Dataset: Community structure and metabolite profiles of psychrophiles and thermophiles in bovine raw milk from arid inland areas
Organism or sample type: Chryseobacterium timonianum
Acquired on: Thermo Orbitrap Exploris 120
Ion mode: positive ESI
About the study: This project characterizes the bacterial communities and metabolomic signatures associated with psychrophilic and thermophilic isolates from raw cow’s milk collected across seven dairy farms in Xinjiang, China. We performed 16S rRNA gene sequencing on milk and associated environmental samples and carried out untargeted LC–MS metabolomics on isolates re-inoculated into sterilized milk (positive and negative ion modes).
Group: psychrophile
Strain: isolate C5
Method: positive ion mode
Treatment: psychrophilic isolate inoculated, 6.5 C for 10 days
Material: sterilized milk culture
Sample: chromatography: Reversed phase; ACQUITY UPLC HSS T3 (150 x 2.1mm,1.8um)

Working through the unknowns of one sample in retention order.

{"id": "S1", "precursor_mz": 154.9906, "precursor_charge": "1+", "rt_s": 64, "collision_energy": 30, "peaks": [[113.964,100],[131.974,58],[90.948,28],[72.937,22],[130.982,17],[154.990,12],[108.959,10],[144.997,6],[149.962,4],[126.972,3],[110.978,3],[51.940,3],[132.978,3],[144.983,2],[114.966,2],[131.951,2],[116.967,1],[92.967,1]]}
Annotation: Likely inorganic or metal-containing ion. Estimated probability 0.80.

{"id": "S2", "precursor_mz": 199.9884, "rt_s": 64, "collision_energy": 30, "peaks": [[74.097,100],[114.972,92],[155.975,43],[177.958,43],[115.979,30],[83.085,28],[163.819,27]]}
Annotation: Likely inorganic or metal-containing ion. Estimated probability 0.80.

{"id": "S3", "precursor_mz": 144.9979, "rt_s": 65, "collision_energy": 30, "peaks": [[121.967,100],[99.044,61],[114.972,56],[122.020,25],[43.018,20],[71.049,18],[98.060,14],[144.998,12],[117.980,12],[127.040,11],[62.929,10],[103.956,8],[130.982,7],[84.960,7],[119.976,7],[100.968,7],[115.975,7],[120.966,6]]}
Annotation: Not annotated. The spectrum may be mixed.

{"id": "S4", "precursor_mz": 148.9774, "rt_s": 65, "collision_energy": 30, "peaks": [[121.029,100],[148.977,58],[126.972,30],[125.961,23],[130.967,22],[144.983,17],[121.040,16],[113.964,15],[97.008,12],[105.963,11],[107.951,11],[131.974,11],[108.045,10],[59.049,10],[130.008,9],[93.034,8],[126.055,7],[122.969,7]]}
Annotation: Reads as iron adduct ion (FeC3H6N2Na+). A better scan would help confirm this. Estimated probability 0.94. The spectrum may be mixed.

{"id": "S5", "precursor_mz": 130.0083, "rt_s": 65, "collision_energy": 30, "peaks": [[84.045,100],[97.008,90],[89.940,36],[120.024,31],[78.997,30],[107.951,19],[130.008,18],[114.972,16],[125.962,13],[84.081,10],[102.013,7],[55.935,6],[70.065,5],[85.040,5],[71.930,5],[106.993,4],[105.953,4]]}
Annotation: Unknown. The spectrum may be mixed.

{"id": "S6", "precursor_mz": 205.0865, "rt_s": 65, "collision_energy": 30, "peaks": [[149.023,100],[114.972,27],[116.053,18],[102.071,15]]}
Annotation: Best ion formula, uncertain: C12H13O3+. Estimated probability 0.54.
Annotated peaks: 149.023 C8H5O3+ loss of C4H8

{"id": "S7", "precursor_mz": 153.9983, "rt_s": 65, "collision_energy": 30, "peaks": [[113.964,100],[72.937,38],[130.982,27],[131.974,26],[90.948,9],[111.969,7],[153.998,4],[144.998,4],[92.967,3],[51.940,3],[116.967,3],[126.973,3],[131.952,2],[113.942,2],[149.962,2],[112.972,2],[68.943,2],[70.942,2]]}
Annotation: Likely inorganic or metal-containing ion. Estimated probability 0.80.

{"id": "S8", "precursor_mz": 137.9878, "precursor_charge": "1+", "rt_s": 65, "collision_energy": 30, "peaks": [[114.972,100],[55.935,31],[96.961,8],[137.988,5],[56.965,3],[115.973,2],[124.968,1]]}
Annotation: Likely inorganic or metal-containing ion. Estimated probability 0.80.

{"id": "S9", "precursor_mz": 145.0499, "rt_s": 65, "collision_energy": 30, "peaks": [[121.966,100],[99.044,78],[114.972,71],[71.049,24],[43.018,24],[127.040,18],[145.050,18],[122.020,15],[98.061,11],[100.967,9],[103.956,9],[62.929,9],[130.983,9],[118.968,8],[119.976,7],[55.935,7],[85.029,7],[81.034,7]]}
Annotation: The ion is C6H9O4+. Much of the strong signal is not assigned to this ion. The spectrum may be mixed.

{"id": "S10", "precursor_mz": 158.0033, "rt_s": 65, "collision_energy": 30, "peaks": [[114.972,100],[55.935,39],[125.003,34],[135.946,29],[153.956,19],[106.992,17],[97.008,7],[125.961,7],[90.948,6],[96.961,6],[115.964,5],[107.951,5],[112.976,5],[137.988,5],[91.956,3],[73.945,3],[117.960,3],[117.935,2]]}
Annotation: Likely inorganic or metal-containing ion. Estimated probability 0.80.

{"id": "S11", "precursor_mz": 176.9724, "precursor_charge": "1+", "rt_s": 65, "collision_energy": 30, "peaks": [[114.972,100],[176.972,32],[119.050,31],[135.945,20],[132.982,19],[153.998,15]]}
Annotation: Likely inorganic or metal-containing ion. Estimated probability 0.80.

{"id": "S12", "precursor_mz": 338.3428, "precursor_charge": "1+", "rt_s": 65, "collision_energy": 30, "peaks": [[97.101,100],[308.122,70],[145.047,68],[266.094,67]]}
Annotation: The ion is C22H44NO+. Much of the strong signal is not assigned to this ion.

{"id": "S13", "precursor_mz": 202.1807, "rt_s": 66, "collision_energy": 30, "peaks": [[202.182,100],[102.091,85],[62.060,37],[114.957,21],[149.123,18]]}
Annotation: [M+H]+ of C11H23NO2; best candidate, uncertain: 4-Hydroxy-1-(2-hydroxyethyl)-2,2,6,6-tetramethylpiperidine, CC1(C)CC(O)CC(C)(C)N1CCO. Estimated probability 0.68.
Annotated peaks: 62.060 C2H8NO+; 102.091 C5H12NO+; 202.182 C11H24NO2+ precursor
Structure candidates for C11H23NO2 [M+H]+, most likely first: 68% 4-Hydroxy-1-(2-hydroxyethyl)-2,2,6,6-tetramethylpiperidine, CC1(C)CC(O)CC(C)(C)N1CCO; 32% not listed

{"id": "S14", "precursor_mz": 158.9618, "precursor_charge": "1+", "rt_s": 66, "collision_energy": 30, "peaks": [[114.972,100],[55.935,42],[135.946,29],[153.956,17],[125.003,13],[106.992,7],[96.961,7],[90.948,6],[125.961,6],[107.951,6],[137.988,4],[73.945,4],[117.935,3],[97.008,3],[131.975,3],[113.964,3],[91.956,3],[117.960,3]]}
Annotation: Likely inorganic or metal-containing ion. Estimated probability 0.80.

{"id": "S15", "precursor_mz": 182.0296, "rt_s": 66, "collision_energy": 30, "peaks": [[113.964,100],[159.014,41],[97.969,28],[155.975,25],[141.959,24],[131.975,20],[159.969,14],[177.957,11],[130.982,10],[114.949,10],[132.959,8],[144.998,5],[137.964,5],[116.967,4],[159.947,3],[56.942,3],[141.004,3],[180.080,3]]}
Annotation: Likely inorganic or metal-containing ion. Estimated probability 0.80.
